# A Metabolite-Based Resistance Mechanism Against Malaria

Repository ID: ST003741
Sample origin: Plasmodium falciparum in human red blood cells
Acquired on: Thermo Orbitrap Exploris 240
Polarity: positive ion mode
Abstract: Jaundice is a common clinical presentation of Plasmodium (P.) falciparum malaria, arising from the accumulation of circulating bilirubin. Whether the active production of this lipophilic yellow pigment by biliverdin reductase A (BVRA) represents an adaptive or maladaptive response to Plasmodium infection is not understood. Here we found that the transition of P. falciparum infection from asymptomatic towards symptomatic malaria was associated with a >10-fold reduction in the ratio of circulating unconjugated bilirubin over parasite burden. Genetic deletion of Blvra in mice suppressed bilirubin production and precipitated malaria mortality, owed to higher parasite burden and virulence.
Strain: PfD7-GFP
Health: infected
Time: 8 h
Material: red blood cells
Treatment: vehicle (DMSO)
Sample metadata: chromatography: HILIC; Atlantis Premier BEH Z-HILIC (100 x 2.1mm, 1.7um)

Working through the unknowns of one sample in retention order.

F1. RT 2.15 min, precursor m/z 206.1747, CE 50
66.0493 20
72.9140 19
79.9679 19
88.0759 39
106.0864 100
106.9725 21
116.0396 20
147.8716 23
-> Likely formula C10H23NO3 ([M+H]+, ion C10H24NO3+). (p = 0.82).
Peak assignments: m/z 88.0759 C4H10NO+ | m/z 106.0864 C4H12NO2+

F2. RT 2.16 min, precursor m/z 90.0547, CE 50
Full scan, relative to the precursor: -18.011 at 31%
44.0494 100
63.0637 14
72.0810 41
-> Likely formula C3H7NO2 ([M+H]+, ion C3H8NO2+). (p = 0.83).
Ranked candidates for C3H7NO2 [M+H]+: Alanine, CC(N)C(=O)O: 0.14 | Sarcosine, CNCC(=O)O: 0.04 | none of these: 0.82
Peak assignments: m/z 44.0494 C2H6N+ (CH2O2 lost)

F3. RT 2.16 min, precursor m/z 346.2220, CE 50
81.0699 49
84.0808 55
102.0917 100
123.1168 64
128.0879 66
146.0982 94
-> Likely formula C17H31NO6 ([M+H]+, ion C17H32NO6+). A better scan would help confirm this. (p = 0.86) The spectrum may be mixed.
Ranked candidates for C17H31NO6 [M+H]+: CC1(C)CC(O)CC(C)(C)N1CCOC(=O)CCC(=O)OCCO (in silico): 0.11 | none of these: 0.89
Peak assignments: m/z 81.0699 C6H9+ | m/z 84.0808 C5H10N+ | m/z 102.0917 C5H12NO+ | m/z 123.1168 C9H15+

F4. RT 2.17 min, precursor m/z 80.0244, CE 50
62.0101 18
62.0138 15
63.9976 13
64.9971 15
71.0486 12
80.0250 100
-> Ion formula C2H7OS+; adduct and structure open. What was isolated is the M+1 isotope of that ion.

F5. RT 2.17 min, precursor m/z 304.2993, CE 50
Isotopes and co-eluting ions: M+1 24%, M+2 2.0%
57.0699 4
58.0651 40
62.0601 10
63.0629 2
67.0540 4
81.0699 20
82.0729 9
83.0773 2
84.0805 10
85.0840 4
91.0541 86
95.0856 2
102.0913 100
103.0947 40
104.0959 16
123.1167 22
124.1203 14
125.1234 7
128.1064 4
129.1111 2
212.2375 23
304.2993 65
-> Best ion formula, uncertain: C21H38N+. (p = 0.78).
Peak assignments: m/z 58.0651 C3H8N+ | m/z 81.0699 C6H9+ | m/z 84.0805 C5H10N+ | m/z 91.0541 C7H7+ | m/z 123.1167 C9H15+ | m/z 212.2375 C14H30N+ (C7H8 lost) | m/z 304.2993 C21H38N+ (precursor)

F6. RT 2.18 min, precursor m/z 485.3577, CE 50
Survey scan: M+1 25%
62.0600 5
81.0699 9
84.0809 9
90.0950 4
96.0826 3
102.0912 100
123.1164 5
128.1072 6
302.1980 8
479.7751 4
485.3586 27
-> [M+H]+ of C26H48N2O6, probably CC1(C)CC(OC(=O)CCC(=O)OC2CC(C)(C)N(CCO)C(C)(C)C2)CC(C)(C)N1CCO. Likely class: Piperidines. (p = 0.71).
Ranked candidates for C26H48N2O6 [M+H]+: CC1(C)CC(OC(=O)CCC(=O)OC2CC(C)(C)N(CCO)C(C)(C)C2)CC(C)(C)N1CCO: 0.71 | CCON1C(C)(C)CC(OC(=O)CCC(=O)OC2CC(C)(C)N(OCC)C(C)(C)C2)CC1(C)C: 0.04 | none of these: 0.25
Peak assignments: m/z 62.0600 C2H8NO+ | m/z 81.0699 C6H9+ | m/z 84.0809 C5H10N+ tetrahydropyridinium (piperidine type) | m/z 102.0912 C5H12NO+ | m/z 123.1164 C9H15+ | m/z 128.1072 C7H14NO+ | m/z 485.3586 C26H49N2O6+ (precursor)

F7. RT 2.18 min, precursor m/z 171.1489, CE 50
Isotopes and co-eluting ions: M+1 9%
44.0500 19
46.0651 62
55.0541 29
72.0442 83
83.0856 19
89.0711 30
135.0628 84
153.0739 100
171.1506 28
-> Ion formula C9H19N2O+; adduct and structure open. (p = 0.98).
Peak assignments: m/z 44.0500 C2H6N+ | m/z 46.0651 C2H8N+ | m/z 55.0541 C4H7+ | m/z 72.0442 C3H6NO+ (C6H13N lost) | m/z 83.0856 C6H11+ (C3H8N2O lost) | m/z 89.0711 C3H9N2O+ (C6H10 lost) | m/z 171.1506 C9H19N2O+ (precursor)

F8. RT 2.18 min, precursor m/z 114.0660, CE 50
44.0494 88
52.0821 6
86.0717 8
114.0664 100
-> Likely formula C4H7N3O ([M+H]+, ion C4H8N3O+). (p = 0.86).
Ranked candidates for C4H7N3O [M+H]+: Creatinine, CN1CC(=O)NC1=N: 0.37 | none of these: 0.63
Peak assignments: m/z 44.0494 C2H6N+ (C2H2N2O lost) | m/z 86.0717 C3H8N3+ (CO lost) | m/z 114.0664 C4H8N3O+ (precursor)

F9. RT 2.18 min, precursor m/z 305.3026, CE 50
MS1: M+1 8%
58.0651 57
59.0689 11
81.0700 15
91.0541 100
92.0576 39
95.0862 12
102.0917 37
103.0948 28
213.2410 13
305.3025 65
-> Benzododecinium, CCCCCCCCCCCC[N+](C)(C)Cc1ccccc1 or a close isomer (C21H38N, [M]+). Likely class: Benzene and substituted derivatives. What was isolated is the M+1 isotope of that ion. (p = 0.90)

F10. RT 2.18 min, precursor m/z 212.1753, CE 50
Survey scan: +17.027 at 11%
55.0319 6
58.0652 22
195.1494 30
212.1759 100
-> Likely formula C11H21N3O ([M+H]+, ion C11H22N3O+). (p = 0.81).
Peak assignments: m/z 58.0652 C3H8N+ | m/z 195.1494 C11H19N2O+ (NH3 lost) | m/z 212.1759 C11H22N3O+ (precursor)

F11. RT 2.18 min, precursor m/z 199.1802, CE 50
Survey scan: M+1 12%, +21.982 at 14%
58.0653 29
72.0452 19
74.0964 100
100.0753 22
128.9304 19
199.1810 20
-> Likely formula C11H22N2O ([M+H]+, ion C11H23N2O+). Likely class: Organic carbonic acids and derivatives. (p = 0.80).
Ranked candidates for C11H22N2O [M+H]+: 3-(1-cyclobutylethyl)-1,1-diethylurea, CCN(CC)C(=O)NC(C)C1CCC1: 0.14 | none of these: 0.86
Peak assignments: m/z 58.0653 C3H8N+ | m/z 72.0452 C3H6NO+ | m/z 74.0964 C4H12N+ | m/z 100.0753 C5H10NO+ (C6H13N lost) | m/z 199.1810 C11H23N2O+ (precursor)

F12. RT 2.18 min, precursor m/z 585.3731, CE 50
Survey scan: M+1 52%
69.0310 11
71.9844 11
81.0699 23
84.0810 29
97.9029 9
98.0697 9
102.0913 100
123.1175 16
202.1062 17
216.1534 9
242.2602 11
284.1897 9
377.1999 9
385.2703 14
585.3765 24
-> By mass alone: 102.0913 C5H12NO+, 84.0810 C5H10N+, 81.0699 C6H9+. Commonly read as 84.0810 (lysine or pipecolate immonium), though other structures fit.

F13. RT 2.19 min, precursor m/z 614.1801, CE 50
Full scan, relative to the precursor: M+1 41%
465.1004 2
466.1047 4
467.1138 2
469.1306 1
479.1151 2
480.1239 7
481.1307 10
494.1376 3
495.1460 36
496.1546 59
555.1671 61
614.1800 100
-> Tentative formulas, best first: C37H28NO8+, score 0.24.

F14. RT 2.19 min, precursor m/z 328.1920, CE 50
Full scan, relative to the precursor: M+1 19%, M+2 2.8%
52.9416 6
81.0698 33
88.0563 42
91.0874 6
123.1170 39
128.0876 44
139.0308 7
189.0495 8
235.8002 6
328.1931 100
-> By mass alone: 123.1170 C9H15+, 81.0698 C6H9+.

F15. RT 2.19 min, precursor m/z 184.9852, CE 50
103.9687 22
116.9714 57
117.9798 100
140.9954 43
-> Likely inorganic or metal-containing ion. (p = 0.65)

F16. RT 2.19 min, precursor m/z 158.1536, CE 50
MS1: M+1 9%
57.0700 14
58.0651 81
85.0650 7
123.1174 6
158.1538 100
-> Tentatively 2,2,6,6-Tetramethyl-4-piperidinol, CC1(C)CC(O)CC(C)(C)N1 (C9H19NO, [M+H]+). (p = 0.54).
Ranked candidates for C9H19NO [M+H]+: 2,2,6,6-Tetramethyl-4-piperidinol, CC1(C)CC(O)CC(C)(C)N1: 0.54 | none of these: 0.46
Peak assignments: m/z 57.0700 C4H9+ | m/z 58.0651 C3H8N+ | m/z 85.0650 C5H9O+ (C4H11N lost) | m/z 123.1174 C9H15+ (H2O + NH3 lost) | m/z 158.1538 C9H20NO+ (precursor)
